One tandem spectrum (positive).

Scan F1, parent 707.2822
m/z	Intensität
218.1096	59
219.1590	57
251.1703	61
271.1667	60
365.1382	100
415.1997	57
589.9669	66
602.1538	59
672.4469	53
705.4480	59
[2M+Na]+ of C20H22O5; a weak lead is Di(propylene glycol) dibenzoate, CC(COCC(C)OC(=O)c1ccccc1)OC(=O)c1ccccc1 or something close to it. This ion alone may not settle the call. Eluted at 6.2 min.

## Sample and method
Source given for the study: Homo sapiens
Acquired on: maXis
Preparation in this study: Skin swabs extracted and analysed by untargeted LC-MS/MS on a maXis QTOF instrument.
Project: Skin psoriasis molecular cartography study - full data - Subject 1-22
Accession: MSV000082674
